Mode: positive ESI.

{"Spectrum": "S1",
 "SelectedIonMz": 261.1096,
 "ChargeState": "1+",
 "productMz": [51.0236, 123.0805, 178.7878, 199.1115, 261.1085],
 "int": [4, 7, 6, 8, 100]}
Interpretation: Tentative composition C13H18NaO4+. A better scan would help confirm this. Observed at 80 s.

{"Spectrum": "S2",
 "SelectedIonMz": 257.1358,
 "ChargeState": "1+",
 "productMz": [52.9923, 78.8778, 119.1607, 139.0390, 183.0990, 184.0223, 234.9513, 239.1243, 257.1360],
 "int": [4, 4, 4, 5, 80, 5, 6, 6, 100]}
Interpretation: Tentative composition C11H22NaO5+. Confidence 0.71. Observed at 82 s.
Possible structures for C11H22O5 [M+Na]+ (probability): Methyl 3,7,9-trihydroxydecanoate, COC(=O)CC(O)CCCC(O)CC(C)O: 11%; Xylarioic acid B, CCC(C)C(O)C(C)(O)C(O)C(C)C(=O)O: 6%; other: 83%
Peak assignments: 183.0990 = C8H16NaO3+ (loss of C3H6O2); 257.1360 = precursor

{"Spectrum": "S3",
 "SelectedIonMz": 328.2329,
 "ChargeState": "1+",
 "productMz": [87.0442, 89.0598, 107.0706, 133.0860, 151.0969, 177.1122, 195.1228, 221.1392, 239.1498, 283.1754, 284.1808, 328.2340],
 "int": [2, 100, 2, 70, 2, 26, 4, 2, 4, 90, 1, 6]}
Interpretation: Tentatively CCOCCOCCOCCOCCOCCOCCO (C14H30O7, [M+NH4]+). Likely class: Organooxygen compounds. Confidence 0.63. Observed at 84 s.
Possible structures for C14H30O7 [M+NH4]+ (probability): CCOCCOCCOCCOCCOCCOCCO: 63%; other: 37%
Peak assignments: 89.0598 = C4H9O2+; 133.0860 = C6H13O3+ (loss of C8H21NO4); 177.1122 = C8H17O4+ (loss of C6H17NO3); 195.1228 = C8H19O5+ (loss of C6H15NO2); 239.1498 = C10H23O6+ (loss of C4H11NO); 283.1754 = C12H27O7+ (loss of C2H7N); 328.2340 = precursor

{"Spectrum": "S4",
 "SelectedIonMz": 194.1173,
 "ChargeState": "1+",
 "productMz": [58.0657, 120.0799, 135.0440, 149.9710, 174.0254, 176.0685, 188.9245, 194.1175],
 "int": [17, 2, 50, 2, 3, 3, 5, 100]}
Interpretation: Ion C11H16NO2+, likely [M]+ of C11H16NO2; structure open. Confidence 0.86. Observed at 87 s.
Possible structures for C11H16NO2 [M]+ (probability): (4-carboxyphenyl)methyl-trimethylazanium, C[N+](C)(C)Cc1ccc(C(=O)O)cc1: 51%; (3-carboxyphenyl)methyl-trimethylazanium, C[N+](C)(C)Cc1cccc(C(=O)O)c1: 6%; other: 43%
Peak assignments: 58.0657 = C3H8N+ (loss of C8H8O2); 135.0440 = C8H7O2+ (loss of C3H9N); 194.1175 = precursor

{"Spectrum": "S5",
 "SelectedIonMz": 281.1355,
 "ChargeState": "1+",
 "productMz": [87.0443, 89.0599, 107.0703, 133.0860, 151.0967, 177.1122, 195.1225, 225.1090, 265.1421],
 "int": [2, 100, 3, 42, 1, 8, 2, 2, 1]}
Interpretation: Tentative composition C13H22NaO5+. Another ion of the same compound would help confirm this. Confidence 0.72. Observed at 90 s.
Peak assignments: 89.0599 = C4H9O2+ (loss of C9H13NaO3); 133.0860 = C6H13O3+ (loss of C7H9NaO2); 177.1122 = C8H17O4+ (loss of C5H5NaO)

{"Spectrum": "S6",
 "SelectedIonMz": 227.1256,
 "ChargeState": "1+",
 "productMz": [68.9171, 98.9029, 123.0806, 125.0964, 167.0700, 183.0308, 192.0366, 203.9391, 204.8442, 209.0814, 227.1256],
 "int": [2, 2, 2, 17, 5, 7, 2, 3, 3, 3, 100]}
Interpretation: Not annotated. Observed at 91 s.

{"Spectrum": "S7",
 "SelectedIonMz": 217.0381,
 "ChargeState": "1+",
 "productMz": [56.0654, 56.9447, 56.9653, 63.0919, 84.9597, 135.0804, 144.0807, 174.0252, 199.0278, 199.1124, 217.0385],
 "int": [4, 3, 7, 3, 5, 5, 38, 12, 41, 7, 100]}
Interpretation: Losses from the precursor: H2O to 199.0278. Observed at 92 s.

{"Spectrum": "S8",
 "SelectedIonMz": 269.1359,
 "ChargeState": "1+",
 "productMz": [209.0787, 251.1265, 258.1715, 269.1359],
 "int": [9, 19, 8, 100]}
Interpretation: Tentative composition C12H22NaO5+. Confidence 0.88. Observed at 93 s.
Peak assignments: 209.0787 = C9H14NaO4+ (loss of C3H8O); 251.1265 = C12H20NaO4+ (loss of H2O); 269.1359 = precursor

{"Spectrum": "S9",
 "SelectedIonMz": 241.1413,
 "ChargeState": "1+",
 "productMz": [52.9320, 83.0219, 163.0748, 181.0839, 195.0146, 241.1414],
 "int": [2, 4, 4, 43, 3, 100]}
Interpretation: Tentative composition C11H22NaO4+. A better scan would help confirm this. Confidence 0.80. Observed at 97 s.
Peak assignments: 181.0839 = C8H14NaO3+ (loss of C3H8O); 241.1414 = precursor

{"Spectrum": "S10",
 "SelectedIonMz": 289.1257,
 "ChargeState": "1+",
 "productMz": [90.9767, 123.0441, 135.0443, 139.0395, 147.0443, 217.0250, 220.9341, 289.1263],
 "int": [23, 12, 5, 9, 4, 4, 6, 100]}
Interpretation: Fragments with one fitting formula: 123.0441 C7H7O2+. Observed at 100 s.

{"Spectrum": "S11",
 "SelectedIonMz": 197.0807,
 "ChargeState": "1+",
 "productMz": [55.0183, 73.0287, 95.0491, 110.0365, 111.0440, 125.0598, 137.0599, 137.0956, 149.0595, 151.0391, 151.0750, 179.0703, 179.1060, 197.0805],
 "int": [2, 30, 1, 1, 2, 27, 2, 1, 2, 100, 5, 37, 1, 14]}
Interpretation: Tentatively beta-Hydroxypropiovanillone, COc1cc(C(=O)CCO)ccc1O (C10H12O4, [M+H]+). Likely class: Organooxygen compounds. Confidence 0.58. Observed at 109 s.
Possible structures for C10H12O4 [M+H]+ (probability): beta-Hydroxypropiovanillone, COc1cc(C(=O)CCO)ccc1O: 58%; 3-hydroxy-1-(3-hydroxy-4-methoxyphenyl)propan-1-one, COc1ccc(C(=O)CCO)cc1O: 3%; other: 39%
Peak assignments: 73.0287 = C3H5O2+ (loss of C7H8O2); 125.0598 = C7H9O2+ (loss of C3H4O2); 151.0391 = C8H7O3+ (loss of C2H6O); 151.0750 = C9H11O2+ (loss of CH2O2); 179.0703 = C10H11O3+ (loss of H2O); 197.0805 = precursor

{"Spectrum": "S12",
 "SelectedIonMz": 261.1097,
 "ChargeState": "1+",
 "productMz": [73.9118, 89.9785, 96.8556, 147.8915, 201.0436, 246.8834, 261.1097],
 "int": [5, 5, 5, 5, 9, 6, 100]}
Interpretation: Tentative composition C13H18NaO4+. Another ion of the same compound would help confirm this. Observed at 111 s.

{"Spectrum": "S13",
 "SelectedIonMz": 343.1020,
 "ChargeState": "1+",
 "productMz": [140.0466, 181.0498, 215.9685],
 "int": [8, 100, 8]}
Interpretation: Tentative composition C15H19O9+. Confidence 0.50. Observed at 113 s.
Peak assignments: 181.0498 = C9H9O4+ (loss of C6H10O5)

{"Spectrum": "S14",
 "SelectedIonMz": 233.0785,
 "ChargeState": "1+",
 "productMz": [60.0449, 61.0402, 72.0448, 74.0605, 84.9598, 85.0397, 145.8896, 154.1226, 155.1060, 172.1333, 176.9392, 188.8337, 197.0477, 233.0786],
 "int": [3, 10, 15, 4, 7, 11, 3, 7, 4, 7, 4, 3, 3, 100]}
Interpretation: Reads as inorganic or metal-containing ion. A better scan would help confirm this. Confidence 0.78. Observed at 113 s.

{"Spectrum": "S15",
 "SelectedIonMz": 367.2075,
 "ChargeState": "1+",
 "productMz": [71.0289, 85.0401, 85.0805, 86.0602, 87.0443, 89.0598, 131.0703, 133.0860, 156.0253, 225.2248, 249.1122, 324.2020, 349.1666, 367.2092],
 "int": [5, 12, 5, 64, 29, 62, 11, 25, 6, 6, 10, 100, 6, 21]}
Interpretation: Losses from the precursor: HNCO to 324.2020. Tentative formulas, best first: C15H31N2O8+ (score 0.58, explains 80%). If C15H31N2O8+: peaks explained: 324.2020 C14H30NO7+, 249.1122 C14H17O4+, 133.0860 C6H13O3+, 131.0703 C6H11O3+, 89.0598 C4H9O2+, 87.0443 C4H7O2+, 86.0602 C4H8NO+, 85.0401 C3H5N2O+. Observed at 114 s.

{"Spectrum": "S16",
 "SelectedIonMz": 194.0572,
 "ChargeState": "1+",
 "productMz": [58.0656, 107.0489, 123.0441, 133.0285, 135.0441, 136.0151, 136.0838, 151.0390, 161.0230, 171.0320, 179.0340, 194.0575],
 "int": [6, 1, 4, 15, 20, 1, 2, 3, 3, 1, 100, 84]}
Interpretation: Probably not a sample metabolite as such: calcium adduct ion, CaC4H14N2O4+. Confidence 0.63. Observed at 118 s.

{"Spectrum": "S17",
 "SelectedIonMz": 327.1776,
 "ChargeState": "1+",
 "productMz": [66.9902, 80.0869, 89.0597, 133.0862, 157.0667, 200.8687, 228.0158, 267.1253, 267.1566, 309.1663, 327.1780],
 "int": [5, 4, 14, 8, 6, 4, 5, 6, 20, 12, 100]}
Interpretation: The ion is C15H28NaO6+. A better scan would help confirm this. Confidence 0.93. Observed at 119 s.
Peak assignments: 89.0597 = C4H9O2+; 133.0862 = C6H13O3+ (loss of C9H15NaO3); 267.1566 = C13H24NaO4+ (loss of C2H4O2); 309.1663 = C15H26NaO5+ (loss of H2O); 327.1780 = precursor

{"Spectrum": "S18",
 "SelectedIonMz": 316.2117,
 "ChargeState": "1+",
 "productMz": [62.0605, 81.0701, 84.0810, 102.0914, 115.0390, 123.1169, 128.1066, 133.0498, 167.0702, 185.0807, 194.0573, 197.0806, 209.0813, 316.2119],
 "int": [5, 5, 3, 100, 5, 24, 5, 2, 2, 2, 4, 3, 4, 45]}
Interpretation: Ion C16H30NO5+, likely [M+H]+ of C16H29NO5; structure open. Likely class: Fatty Acyls. Confidence 0.89. Observed at 121 s.
Possible structures for C16H29NO5 [M+H]+ (probability): COC(=O)CCC(=O)OCCN1C(C)(C)CC(O)CC1(C)C: 11%; CC1(C)CC(OC(=O)CCCC(=O)O)CC(C)(C)N1CCO (in silico): 3%; COC(=O)CCC(=O)OC1CC(C)(C)N(CCO)C(C)(C)C1 (in silico): 3%; other: 83%
Peak assignments: 62.0605 = C2H8NO+; 81.0701 = C6H9+; 102.0914 = C5H12NO+; 115.0390 = C5H7O3+; 123.1169 = C9H15+ (loss of C7H15NO5); 128.1066 = C7H14NO+ (loss of C9H16O4); 316.2119 = precursor

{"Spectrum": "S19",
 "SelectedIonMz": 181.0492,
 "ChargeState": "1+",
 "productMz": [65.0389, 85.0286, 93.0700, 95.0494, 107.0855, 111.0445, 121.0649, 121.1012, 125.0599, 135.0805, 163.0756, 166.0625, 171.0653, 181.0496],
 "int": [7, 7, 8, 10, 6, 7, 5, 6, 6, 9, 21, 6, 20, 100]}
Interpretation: The ion is C9H9O4+. Confidence 1.00. Observed at 123 s.
Peak assignments: 65.0389 = C5H5+ (loss of C4H4O4); 85.0286 = C4H5O2+ (loss of C5H4O2); 93.0700 = C7H9+ (loss of C2O4); 95.0494 = C6H7O+ (loss of C3H2O3); 111.0445 = C6H7O2+ (loss of C3H2O2); 125.0599 = C7H9O2+ (loss of C2O2); 181.0496 = precursor

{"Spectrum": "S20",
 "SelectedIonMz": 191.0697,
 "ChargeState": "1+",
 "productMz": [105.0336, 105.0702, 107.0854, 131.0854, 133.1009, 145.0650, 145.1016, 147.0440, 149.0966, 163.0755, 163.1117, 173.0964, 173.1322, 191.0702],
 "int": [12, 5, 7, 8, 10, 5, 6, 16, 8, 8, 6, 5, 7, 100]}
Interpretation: The ion is C11H11O3+. A better scan would help confirm this. Confidence 0.93. Observed at 123 s.
Peak assignments: 105.0336 = C7H5O+ (loss of C4H6O2); 105.0702 = C8H9+ (loss of C3H2O3); 107.0854 = C8H11+ (loss of C3O3); 145.0650 = C10H9O+ (loss of CH2O2); 147.0440 = C9H7O2+ (loss of C2H4O); 163.0755 = C10H11O2+ (loss of CO); 191.0702 = precursor

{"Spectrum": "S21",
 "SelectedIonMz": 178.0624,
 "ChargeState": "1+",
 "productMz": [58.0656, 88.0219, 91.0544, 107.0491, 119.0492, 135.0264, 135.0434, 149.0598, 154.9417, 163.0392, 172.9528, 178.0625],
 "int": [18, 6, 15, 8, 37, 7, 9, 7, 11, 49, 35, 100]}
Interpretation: Probably not a sample metabolite as such: calcium adduct ion, CaC4H14N2O3+. Confidence 0.57. Observed at 124 s.

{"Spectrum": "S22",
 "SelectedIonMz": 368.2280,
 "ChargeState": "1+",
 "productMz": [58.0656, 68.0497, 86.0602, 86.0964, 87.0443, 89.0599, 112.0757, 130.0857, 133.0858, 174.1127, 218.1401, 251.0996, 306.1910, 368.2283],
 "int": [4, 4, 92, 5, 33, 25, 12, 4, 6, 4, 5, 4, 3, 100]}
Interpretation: Tentative composition C16H34NO8+. Confidence 0.64. Observed at 128 s.
Possible structures for C16H33NO8 [M+H]+ (probability): NCCCC(=O)OCCOCCOCCOCCOCCOCCO: 23%; CC(=O)NCCOCCOCCOCCOCCOCCOCCO (in silico): 5%; other: 72%
Peak assignments: 58.0656 = C3H8N+; 86.0602 = C4H8NO+; 86.0964 = C5H12N+; 87.0443 = C4H7O2+; 89.0599 = C4H9O2+; 112.0757 = C6H10NO+; 130.0857 = C6H12NO2+; 133.0858 = C6H13O3+; 368.2283 = precursor

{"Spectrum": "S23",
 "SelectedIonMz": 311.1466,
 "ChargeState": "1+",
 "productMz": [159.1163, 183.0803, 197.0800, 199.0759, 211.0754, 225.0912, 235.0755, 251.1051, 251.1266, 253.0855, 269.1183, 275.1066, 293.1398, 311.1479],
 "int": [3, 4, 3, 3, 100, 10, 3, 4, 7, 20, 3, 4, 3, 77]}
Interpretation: The ion is C14H24NaO6+. A better scan would help confirm this. Much of the strong signal is not assigned to this ion. Observed at 129 s.

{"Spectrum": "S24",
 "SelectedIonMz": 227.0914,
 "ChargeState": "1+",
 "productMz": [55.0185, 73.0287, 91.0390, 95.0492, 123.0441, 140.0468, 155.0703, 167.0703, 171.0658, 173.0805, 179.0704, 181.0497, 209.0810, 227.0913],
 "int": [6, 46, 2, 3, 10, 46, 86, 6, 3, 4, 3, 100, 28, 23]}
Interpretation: Likely COc1cc(C(=O)CCO)cc(OC)c1O (C11H14O5, [M+H]+). Likely class: Organooxygen compounds. Confidence 0.73. Observed at 130 s.
Possible structures for C11H14O5 [M+H]+ (probability): COc1cc(C(=O)CCO)cc(OC)c1O: 73%; other: 27%
Peak assignments: 55.0185 = C3H3O+ (loss of C8H12O4); 73.0287 = C3H5O2+ (loss of C8H10O3); 123.0441 = C7H7O2+ (loss of C4H8O3); 140.0468 = C7H8O3+•; 155.0703 = C8H11O3+ (loss of C3H4O2); 167.0703 = C9H11O3+ (loss of C2H4O2); 181.0497 = C9H9O4+ (loss of C2H6O); 209.0810 = C11H13O4+ (loss of H2O); 227.0913 = precursor

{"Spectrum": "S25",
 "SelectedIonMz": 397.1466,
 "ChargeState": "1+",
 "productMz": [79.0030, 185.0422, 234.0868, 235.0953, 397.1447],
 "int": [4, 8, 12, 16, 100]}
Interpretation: The ion is C17H26NaO9+. Likely class: Organooxygen compounds. Confidence 1.00. Observed at 131 s.
Peak assignments: 79.0030 = CH3O4+; 185.0422 = C6H10NaO5+; 234.0868 = C11H15NaO4+•; 397.1447 = precursor

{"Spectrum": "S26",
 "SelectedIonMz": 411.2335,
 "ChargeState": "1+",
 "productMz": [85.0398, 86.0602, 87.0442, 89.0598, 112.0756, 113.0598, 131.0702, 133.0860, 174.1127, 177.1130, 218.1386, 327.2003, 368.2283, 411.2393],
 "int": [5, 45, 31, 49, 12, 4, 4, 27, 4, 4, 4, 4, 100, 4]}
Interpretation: Losses from the precursor: HNCO to 368.2283. Tentative formulas, best first: C17H35N2O9+ (score 0.58, explains 98%). If C17H35N2O9+: peaks explained: 368.2283 C16H34NO8+, 327.2003 C14H31O8+, 133.0860 C6H13O3+, 112.0756 C6H10NO+, 89.0598 C4H9O2+, 87.0442 C4H7O2+, 86.0602 C4H8NO+, 85.0398 C3H5N2O+. Observed at 131 s.

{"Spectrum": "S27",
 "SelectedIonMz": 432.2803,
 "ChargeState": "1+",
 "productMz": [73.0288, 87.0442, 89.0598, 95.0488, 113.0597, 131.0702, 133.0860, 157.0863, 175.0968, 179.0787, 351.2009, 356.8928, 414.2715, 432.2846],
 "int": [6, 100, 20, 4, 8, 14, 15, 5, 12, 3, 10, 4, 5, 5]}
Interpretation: Likely Nonaethylene glycol, OCCOCCOCCOCCOCCOCCOCCOCCOCCO (C18H38O10, [M+NH4]+). Likely class: Organooxygen compounds. Confidence 0.78. Observed at 131 s.
Possible structures for C18H38O10 [M+NH4]+ (probability): Nonaethylene glycol, OCCOCCOCCOCCOCCOCCOCCOCCOCCO: 78%; other: 22%
Peak assignments: 73.0288 = C3H5O2+; 87.0442 = C4H7O2+; 89.0598 = C4H9O2+; 95.0488 = C6H7O+; 113.0597 = C6H9O2+; 131.0702 = C6H11O3+; 133.0860 = C6H13O3+; 157.0863 = C8H13O3+; 175.0968 = C8H15O4+; 351.2009 = C16H31O8+ (loss of C2H11NO2); 414.2715 = C18H40NO9+ (loss of H2O); 432.2846 = precursor

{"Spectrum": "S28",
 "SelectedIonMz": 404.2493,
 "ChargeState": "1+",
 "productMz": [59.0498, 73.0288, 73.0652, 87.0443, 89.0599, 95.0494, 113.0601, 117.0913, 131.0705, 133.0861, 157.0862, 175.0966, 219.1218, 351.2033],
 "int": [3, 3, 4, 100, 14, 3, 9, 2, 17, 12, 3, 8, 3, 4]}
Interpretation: Tentative composition C16H38NO10+. Another ion of the same compound would help confirm this. Confidence 0.90. Observed at 132 s.
Peak assignments: 87.0443 = C4H7O2+; 89.0599 = C4H9O2+; 113.0601 = C6H9O2+; 131.0705 = C6H11O3+; 133.0861 = C6H13O3+; 175.0966 = C8H15O4+

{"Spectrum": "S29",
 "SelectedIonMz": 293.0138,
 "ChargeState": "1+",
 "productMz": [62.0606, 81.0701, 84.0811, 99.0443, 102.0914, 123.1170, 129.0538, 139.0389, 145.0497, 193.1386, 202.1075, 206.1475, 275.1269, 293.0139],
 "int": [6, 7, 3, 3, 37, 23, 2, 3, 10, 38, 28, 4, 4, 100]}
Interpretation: The ion is C9H10N4NaO2S2+. Another ion of the same compound would help confirm this. Observed at 133 s.

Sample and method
Sample origin: Homo sapiens
Acquired on: Q Exactive
Study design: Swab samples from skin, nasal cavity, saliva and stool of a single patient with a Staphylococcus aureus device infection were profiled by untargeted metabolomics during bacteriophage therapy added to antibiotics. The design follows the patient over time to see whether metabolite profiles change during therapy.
Sample: treatment: bacteriophage therapy with antibiotics; time: day 6; clinical group: Staphylococcus aureus device infection; material: skin swab; extract: ethanol-water (1:1); method: C18 reverse phase, positive ESI, Q Exactive
Data set: Bacteriophage
